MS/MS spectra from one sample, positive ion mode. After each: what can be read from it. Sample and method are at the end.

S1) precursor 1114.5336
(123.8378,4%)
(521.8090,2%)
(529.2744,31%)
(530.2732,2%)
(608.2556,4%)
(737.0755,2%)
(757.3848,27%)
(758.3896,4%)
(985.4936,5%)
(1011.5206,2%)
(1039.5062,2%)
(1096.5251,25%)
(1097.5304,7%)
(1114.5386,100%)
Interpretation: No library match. Formula: undetermined. Precursor loses H2O to 1096.5251, C5H7NO3 to 985.4936. It comes off at 3.5 min.

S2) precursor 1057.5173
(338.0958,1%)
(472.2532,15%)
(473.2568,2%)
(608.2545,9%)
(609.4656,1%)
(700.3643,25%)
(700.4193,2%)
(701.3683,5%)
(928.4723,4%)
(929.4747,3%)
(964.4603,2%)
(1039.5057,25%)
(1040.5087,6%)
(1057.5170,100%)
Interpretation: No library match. Formula: undetermined. Precursor loses H2O to 1039.5057, C5H7NO3 to 928.4723. It comes off at 3.5 min.

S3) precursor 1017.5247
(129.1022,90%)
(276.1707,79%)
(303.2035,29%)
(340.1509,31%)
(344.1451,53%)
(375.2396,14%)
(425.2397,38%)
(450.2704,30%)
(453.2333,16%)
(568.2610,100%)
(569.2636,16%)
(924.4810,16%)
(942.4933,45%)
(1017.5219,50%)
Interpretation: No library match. Formula: undetermined. Precursor loses C2H5NO2 to 942.4933. It comes off at 4.1 min.

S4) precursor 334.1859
(101.0598,76%) <C5H9O2+>
(109.0648,51%) <C7H9O+>
(111.0441,25%) <C6H7O2+>
(111.0804,36%) <C7H11O+>
(113.0597,100%) <C6H9O2+>
(115.0754,53%) <C6H11O2+>
(123.0804,38%) <C8H11O+>
(125.0599,18%) <C7H9O2+>
(131.0703,52%) <C6H11O3+>
(137.0962,22%) <C9H13O+>
(149.0598,36%) <C9H9O2+>
(169.0860,49%) <C9H13O3+>
(171.1017,18%) <C9H15O3+>
(293.1367,16%)
Interpretation: Likely formula C15H24O7 ([M+NH4]+, ion C15H28NO7+). It comes off at 4.4 min.

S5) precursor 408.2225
(101.0598,78%) <C5H9O2+>
(109.0648,52%) <C7H9O+>
(111.0440,27%) <C6H7O2+>
(111.0803,20%) <C7H11O+>
(113.0597,100%) <C6H9O2+>
(115.0754,77%) <C6H11O2+>
(121.1011,17%) <C9H13+>
(123.0804,49%) <C8H11O+>
(125.0597,24%) <C7H9O2+>
(131.0702,43%) <C6H11O3+>
(137.0960,24%) <C9H13O+>
(145.0495,18%) <C6H9O4+>
(155.1068,22%) <C9H15O2+>
(169.0860,30%) <C9H13O3+>
Interpretation: Likely formula C18H30O9 ([M+NH4]+, ion C18H34NO9+). It comes off at 4.7 min.

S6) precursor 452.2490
(100.0476,15%)
(101.0598,37%) <C5H9O2+>
(109.0648,24%) <C7H9O+>
(111.0804,59%) <C7H11O+>
(113.0597,100%) <C6H9O2+>
(115.0755,31%) <C6H11O2+>
(121.1013,23%) <C9H13+>
(123.0805,64%) <C8H11O+>
(125.0598,16%) <C7H9O2+>
(131.0705,41%) <C6H11O3+>
(137.0962,22%) <C9H13O+>
(141.0910,31%) <C8H13O2+>
(410.1785,43%)
(411.1813,19%)
Interpretation: Ion formula probably C20H38NO10+. It comes off at 6.4 min.

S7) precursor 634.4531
(121.0648,14%) <C8H9O+>
(123.0805,7%) <C8H11O+>
(131.0703,12%) <C6H11O3+>
(133.0859,100%) <C6H13O3+>
(147.0804,9%) <C10H11O+>
(165.0910,21%) <C10H13O2+>
(177.1121,24%) <C8H17O4+>
(191.1065,6%) <C12H15O2+>
(209.1173,10%) <C12H17O3+>
(247.2057,31%) <C17H27O+>
(273.2210,5%) <C19H29O+>
(291.2317,63%) <C19H31O2+>
(292.2357,6%)
(335.2587,6%) <C21H35O3+>
Interpretation: Tentatively Nonoxynol-9, CCCCCCCCCc1ccc(OCCOCCOCCOCCOCCOCCOCCOCCOCCO)cc1 (C33H60O10, [M+NH4]+). Class: Phenol ethers. It comes off at 7.6 min.
Candidates for C33H60O10 [M+NH4]+, with the chance of each: Nonoxynol-9, CCCCCCCCCc1ccc(OCCOCCOCCOCCOCCOCCOCCOCCOCCO)cc1, p=65% | CCC(C)CC(C)(CC)c1ccc(OCCOCCOCCOCCOCCOCCOCCOCCOCCO)cc1, p=6% | CCC(C)CCC(CC)c1ccc(OCCOCCOCCOCCOCCOCCOCCOCCOCCO)cc1, p=5% | CCCCCCC(C)(C)c1ccc(OCCOCCOCCOCCOCCOCCOCCOCCOCCO)cc1, p=4% | none of these, p=20%

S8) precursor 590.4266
(121.0648,23%) <C8H9O+>
(123.0806,6%) <C8H11O+>
(131.0703,7%) <C6H11O3+>
(133.0859,100%)
(147.0804,9%) <C10H11O+>
(149.0963,9%) <C10H13O+>
(165.0911,30%) <C10H13O2+>
(177.1122,21%)
(191.1068,6%) <C12H15O2+>
(209.1172,14%) <C12H17O3+>
(247.2057,26%) <C17H27O+>
(273.2217,5%) <C19H29O+>
(291.2318,63%) <C19H31O2+>
(292.2352,5%)
Interpretation: [M+NH4]+ of C31H56O9; a weak lead is CCCCCCCCCc1ccc(OCCOCCOCCOCCOCCOCCOCCOCCO)cc1 or something close to it. It comes off at 7.8 min.
Candidates for C31H56O9 [M+NH4]+, with the chance of each: CCCCCCCCCc1ccc(OCCOCCOCCOCCOCCOCCOCCOCCO)cc1, p=32% | CCCCCCC(C)(C)c1ccc(OCCOCCOCCOCCOCCOCCOCCOCCO)cc1, p=6% | CCC(C)CCC(CC)c1ccc(OCCOCCOCCOCCOCCOCCOCCOCCO)cc1, p=4% | CCCCC(CCCC)c1ccc(OCCOCCOCCOCCOCCOCCOCCOCCO)cc1, p=4% | CCCCCC(C)(CC)c1ccc(OCCOCCOCCOCCOCCOCCOCCOCCO)cc1, p=3% | none of these, p=51%

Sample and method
Sample origin: Streptomyces sp.
Instrument: Q Exactive
Medium: ISP-2 agar
Method: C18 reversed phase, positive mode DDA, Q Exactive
Material: culture extract
Extract: methanol
Time: 14 days
Data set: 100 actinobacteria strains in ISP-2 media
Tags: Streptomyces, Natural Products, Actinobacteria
